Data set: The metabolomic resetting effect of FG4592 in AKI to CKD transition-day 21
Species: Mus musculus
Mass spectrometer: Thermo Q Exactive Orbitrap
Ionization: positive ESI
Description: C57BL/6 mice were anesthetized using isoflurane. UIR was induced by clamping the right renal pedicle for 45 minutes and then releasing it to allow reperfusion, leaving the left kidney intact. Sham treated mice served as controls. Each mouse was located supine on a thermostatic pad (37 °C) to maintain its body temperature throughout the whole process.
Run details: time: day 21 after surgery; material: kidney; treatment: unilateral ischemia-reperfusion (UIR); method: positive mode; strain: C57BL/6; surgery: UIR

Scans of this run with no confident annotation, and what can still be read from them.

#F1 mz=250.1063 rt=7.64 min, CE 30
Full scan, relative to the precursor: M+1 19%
72.0449[7%] C3H6NO+ loss of C10H10O3|98.0602[4%] C5H8NO+ loss of C8H8O3|102.0550[2%]|119.0727[8%]|140.0705[2%]|144.0650[2%]|155.9747[1%]|158.0810[5%] C7H12NO3+ loss of C6H4O|160.0602[2%]|161.0962[2%]|186.0757[4%]|190.0703[2%]|204.1016[100%] C12H14NO2+ loss of CH2O2|205.1050[8%]|226.9544[4%]|231.0969[24%]|232.0803[5%]|232.1012[6%]
What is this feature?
Ion formula probably C13H16NO4+. Estimated probability 0.61.

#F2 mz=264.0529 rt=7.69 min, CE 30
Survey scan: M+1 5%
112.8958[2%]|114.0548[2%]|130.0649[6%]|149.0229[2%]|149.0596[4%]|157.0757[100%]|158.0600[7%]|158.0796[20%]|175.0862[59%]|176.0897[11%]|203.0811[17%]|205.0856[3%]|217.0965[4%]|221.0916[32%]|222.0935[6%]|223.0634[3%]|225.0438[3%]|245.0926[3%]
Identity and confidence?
Small ions: 157.0757 C10H9N2+, 130.0649 C9H8N+.

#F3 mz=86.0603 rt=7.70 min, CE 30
53.0029[2%]|56.0501[1%] C3H6N+ loss of CH2O|57.0343[2%] C3H5O+ loss of CH3N|57.0535[1%]|57.0580[2%]|58.0658[3%] C3H8N+ loss of CO|67.0549[1%]|68.0501[2%] C4H6N+ loss of H2O|69.0340[8%] C4H5O+ loss of NH3|69.0704[11%]|71.0735[2%]|86.0604[100%] C4H8NO+ precursor
Which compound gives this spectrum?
Likely formula C4H7NO ([M+H]+, ion C4H8NO+). Estimated probability 0.93. The spectrum may be mixed.
Structure candidates, most likely first: 2-Pyrrolidinone, OC1=NCCC1 as [M+H]+, p=0.12; gamma-Aminobutyric acid, NCCCC(=O)O as [M+H-H2O]+, p=0.04; none of these, p=0.84

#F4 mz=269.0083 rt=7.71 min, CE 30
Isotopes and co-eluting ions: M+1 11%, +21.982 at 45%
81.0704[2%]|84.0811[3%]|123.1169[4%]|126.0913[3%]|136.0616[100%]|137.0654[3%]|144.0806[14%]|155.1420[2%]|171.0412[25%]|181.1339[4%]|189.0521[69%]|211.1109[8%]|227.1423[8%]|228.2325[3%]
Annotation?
Precursor loses SO3 to 189.0521.

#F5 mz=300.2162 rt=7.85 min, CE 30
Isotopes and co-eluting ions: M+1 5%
57.0707[3%]|81.0702[5%] C6H9+|83.0855[2%]|86.0968[100%] C5H12N+|115.0394[3%]|116.1068[3%]|123.1165[33%] C9H15+ loss of C7H15NO4|186.0027[2%]|200.1464[3%]|202.1071[4%]|210.0437[10%]|216.1228[4%]|228.0543[3%]|236.0217[3%]|245.0782[5%]|253.8820[2%]|254.0326[21%]|300.2163[45%] C16H30NO4+ precursor
Identity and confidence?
Likely formula C16H29NO4 ([M+H]+, ion C16H30NO4+). Estimated probability 0.77.
Structure candidates for C16H29NO4 [M+H]+, most likely first: CCN1C(C)(C)CC(OC(=O)CCC(=O)OC)CC1(C)C, p=0.31; CCN1C(C)(C)CC(OC(=O)CCCC(=O)O)CC1(C)C (in silico), p=0.10; none of these, p=0.59

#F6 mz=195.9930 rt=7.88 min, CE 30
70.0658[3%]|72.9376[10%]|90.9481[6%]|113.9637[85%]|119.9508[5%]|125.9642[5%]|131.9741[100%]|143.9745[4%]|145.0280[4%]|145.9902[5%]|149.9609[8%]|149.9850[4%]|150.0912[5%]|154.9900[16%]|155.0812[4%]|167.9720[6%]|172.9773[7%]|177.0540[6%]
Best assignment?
Reads as inorganic or metal-containing ion. Estimated probability 0.80. The spectrum may be mixed.

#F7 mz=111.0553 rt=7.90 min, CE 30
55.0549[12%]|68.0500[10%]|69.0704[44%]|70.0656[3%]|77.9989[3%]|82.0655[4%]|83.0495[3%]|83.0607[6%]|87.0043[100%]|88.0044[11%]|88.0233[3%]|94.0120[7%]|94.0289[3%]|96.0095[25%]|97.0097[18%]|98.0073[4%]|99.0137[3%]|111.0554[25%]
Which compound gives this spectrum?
Ion formula probably C5H7N2O+. The call may need more than this one scan. Much of the strong signal is not assigned to this ion. The spectrum may be mixed.

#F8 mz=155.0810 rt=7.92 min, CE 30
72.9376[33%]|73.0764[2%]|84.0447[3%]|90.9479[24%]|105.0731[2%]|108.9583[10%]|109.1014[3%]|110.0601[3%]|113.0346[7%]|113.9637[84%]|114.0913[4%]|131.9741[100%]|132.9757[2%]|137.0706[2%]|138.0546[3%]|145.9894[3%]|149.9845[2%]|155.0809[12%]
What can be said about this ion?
The ion is C7H11N2O2+. Much of the strong signal is not assigned to this ion. The spectrum may be mixed.

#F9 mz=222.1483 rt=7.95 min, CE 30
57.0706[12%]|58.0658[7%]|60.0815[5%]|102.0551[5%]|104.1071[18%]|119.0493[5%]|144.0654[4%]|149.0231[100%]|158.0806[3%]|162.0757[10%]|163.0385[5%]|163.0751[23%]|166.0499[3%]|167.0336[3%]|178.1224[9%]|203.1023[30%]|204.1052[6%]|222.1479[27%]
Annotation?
Ion formula probably C13H20NO2+. Much of the strong signal is not assigned to this ion. The spectrum may be mixed.

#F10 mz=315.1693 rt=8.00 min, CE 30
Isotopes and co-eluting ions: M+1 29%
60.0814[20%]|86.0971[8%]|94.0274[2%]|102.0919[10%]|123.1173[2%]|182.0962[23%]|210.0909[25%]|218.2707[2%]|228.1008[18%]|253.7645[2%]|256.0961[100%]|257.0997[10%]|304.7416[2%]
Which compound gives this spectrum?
Precursor loses C3H9N to 256.0961. Small ions: 102.0919 C5H12NO+, 86.0971 C5H12N+, 60.0814 C3H10N+.

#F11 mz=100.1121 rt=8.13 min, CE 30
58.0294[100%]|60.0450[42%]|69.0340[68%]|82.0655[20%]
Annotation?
Ion formula probably C6H14N+. The spectrum may be mixed.

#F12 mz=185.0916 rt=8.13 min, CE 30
70.0656[25%] C4H8N+ loss of C4H5NO3|84.0448[24%] C4H6NO+ loss of C4H7NO2|84.9601[88%]|88.0219[27%]|98.0600[66%] C5H8NO+ loss of C3H5NO2|102.9703[30%]|114.0553[21%] C5H8NO2+ loss of C3H5NO|114.9562[23%]|116.9718[23%]|117.9797[49%]|126.0547[51%] C6H8NO2+ loss of C2H5NO|132.9666[30%]|137.0707[24%] C7H9N2O+ loss of CH4O2|140.0700[66%] C7H10NO2+ loss of CH3NO|144.0653[100%] C6H10NO3+ loss of C2H3N|149.0705[73%] C8H9N2O+ loss of 2 H2O|167.0813[75%] C8H11N2O2+ loss of H2O|185.0920[92%] C8H13N2O3+ precursor
Annotation?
The ion is C8H13N2O3+. This scan alone may not settle the call. Estimated probability 0.96. The spectrum may be mixed.

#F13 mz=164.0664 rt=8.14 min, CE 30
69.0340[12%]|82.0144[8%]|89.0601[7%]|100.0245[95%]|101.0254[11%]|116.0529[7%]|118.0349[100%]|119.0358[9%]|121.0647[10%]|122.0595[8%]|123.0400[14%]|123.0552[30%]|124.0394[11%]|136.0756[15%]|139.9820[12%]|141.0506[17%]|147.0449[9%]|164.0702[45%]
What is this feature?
Small ions: 89.0601 C4H9O2+. The spectrum may be mixed.

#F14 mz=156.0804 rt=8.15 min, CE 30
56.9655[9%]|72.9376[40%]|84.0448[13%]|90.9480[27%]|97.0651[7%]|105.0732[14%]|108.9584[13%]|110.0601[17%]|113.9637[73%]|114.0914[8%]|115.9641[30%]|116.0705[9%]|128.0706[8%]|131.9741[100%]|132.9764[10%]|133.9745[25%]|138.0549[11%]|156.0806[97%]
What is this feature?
Small ions: 97.0651 C6H9O+. The spectrum may be mixed.

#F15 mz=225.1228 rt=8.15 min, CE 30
58.0658[23%] C3H8N+ loss of C8H9NO3|60.0814[18%] C3H10N+ loss of C8H7NO3|79.0546[11%] C6H7+ loss of C5H10N2O3|93.0702[36%] C7H9+ loss of C4H8N2O3|111.0551[16%] C5H7N2O+ loss of C6H10O2|121.0650[33%] C8H9O+ loss of C3H8N2O2|137.9707[11%]|150.0265[15%]|156.9744[15%]|160.9868[11%]|161.9692[12%]|165.0545[100%] C9H9O3+ loss of C2H8N2|166.0485[11%]|166.0588[11%]|178.9566[13%]|180.0652[13%] C9H10NO3+ loss of C2H7N|183.0915[12%]|225.1253[46%] C11H17N2O3+ precursor
Annotation?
Ion formula probably C11H17N2O3+. Estimated probability 0.82. The spectrum may be mixed.

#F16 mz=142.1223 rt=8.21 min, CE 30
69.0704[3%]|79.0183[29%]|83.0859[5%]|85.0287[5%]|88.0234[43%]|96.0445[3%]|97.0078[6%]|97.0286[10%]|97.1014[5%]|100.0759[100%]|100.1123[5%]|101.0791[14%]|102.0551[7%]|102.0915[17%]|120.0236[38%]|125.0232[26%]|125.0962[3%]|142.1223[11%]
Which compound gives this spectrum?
The ion is C8H16NO+. Possibly formed in the source. Much of the strong signal is not assigned to this ion. The spectrum may be mixed.

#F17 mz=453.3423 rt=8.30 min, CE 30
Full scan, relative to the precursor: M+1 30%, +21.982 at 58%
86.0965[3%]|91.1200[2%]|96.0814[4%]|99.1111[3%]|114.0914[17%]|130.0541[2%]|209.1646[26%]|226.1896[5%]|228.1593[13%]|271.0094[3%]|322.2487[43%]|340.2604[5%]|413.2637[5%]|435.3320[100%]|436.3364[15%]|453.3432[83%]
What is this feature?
The ion is C24H45N4O4+.

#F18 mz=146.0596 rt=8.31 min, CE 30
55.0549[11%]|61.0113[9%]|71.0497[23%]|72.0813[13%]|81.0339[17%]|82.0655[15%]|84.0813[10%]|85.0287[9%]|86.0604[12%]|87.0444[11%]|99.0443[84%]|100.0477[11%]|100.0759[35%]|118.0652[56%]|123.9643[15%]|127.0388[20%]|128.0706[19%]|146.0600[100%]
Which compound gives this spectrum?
The ion is C9H8NO+. The spectrum may be mixed.

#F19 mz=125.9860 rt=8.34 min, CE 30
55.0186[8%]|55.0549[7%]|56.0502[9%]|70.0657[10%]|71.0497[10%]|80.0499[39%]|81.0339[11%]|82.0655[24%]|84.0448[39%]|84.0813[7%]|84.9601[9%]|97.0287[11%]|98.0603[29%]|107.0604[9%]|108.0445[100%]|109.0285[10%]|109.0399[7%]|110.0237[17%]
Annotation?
Not annotated. The spectrum may be mixed.

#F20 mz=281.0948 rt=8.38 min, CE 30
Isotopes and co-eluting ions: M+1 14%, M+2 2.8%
57.0706[45%] C4H9+|58.0739[14%]|88.0219[22%] C3H6NS+ loss of C10H11NO3|120.0808[20%] C8H10N+ loss of C5H7NO3S|132.0807[2%]|149.0231[100%] C8H5O3+ loss of C5H12N2S|150.0264[97%]|151.0280[17%]|166.0860[28%] C9H12NO2+ loss of C4H5NOS|167.0342[3%]|167.0892[2%]|168.0368[4%]|178.0857[3%]|190.0680[1%]|235.0891[4%]|281.0941[1%] C13H17N2O3S+ precursor
What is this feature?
Ion formula probably C13H17N2O3S+. Another ion of the same compound would help confirm this. Estimated probability 0.57.

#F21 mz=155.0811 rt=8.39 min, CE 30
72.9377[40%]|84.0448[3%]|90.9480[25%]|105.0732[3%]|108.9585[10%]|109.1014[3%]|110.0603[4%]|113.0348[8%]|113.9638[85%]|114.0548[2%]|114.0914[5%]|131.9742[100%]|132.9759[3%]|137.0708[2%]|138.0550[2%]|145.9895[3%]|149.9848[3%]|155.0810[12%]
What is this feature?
Reads as inorganic or metal-containing ion. Estimated probability 0.80. The spectrum may be mixed.

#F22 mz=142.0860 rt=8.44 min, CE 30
56.9655[2%]|70.0129[2%]|72.0449[7%] C3H6NO+ loss of C4H6O|79.0183[26%] C5H3O+ loss of C2H9NO|88.0234[35%]|96.0445[2%]|97.0076[2%]|97.0286[8%] C5H5O2+ loss of C2H7N|100.0394[2%]|100.0759[100%] C5H10NO+ loss of C2H2O|100.1124[2%]|101.0791[11%]|102.0551[4%] C4H8NO2+ loss of C3H4|102.0915[9%]|111.0390[2%]|120.0236[20%]|125.0233[15%]|142.0862[6%] C7H12NO2+ precursor
Identity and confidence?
Likely formula C7H11NO2 ([M+H]+, ion C7H12NO2+). Estimated probability 0.80. The spectrum may be mixed.

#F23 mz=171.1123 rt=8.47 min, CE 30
72.0449[39%] C3H6NO+ loss of C5H9NO|83.0859[7%] C6H11+ loss of C2H4N2O2|84.0448[59%] C4H6NO+ loss of C4H9NO|89.0713[61%] C3H9N2O+ loss of C5H6O|89.9403[2%]|97.0078[5%]|107.9504[5%]|109.1011[2%]|120.0238[3%]|125.9609[10%]|126.0913[3%]|130.0079[4%]|130.0497[100%]|130.9662[10%]|131.0532[4%]|143.1176[12%] C7H15N2O+ loss of CO|148.0182[15%]|148.9767[51%]
What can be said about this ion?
Likely formula C8H14N2O2 ([M+H]+, ion C8H15N2O2+). Estimated probability 0.73. The spectrum may be mixed.

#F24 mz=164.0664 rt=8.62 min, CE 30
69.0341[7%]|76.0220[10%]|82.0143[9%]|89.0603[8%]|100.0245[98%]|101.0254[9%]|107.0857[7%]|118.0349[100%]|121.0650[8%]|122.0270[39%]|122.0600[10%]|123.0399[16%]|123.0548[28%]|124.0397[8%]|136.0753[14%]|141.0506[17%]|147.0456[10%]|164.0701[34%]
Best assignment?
Not annotated. The spectrum may be mixed.

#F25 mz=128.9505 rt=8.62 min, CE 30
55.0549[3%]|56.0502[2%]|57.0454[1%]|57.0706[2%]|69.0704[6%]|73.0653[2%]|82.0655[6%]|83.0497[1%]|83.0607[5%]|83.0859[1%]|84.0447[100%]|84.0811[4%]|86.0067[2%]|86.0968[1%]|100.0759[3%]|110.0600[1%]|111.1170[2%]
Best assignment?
No annotation. The spectrum may be mixed.
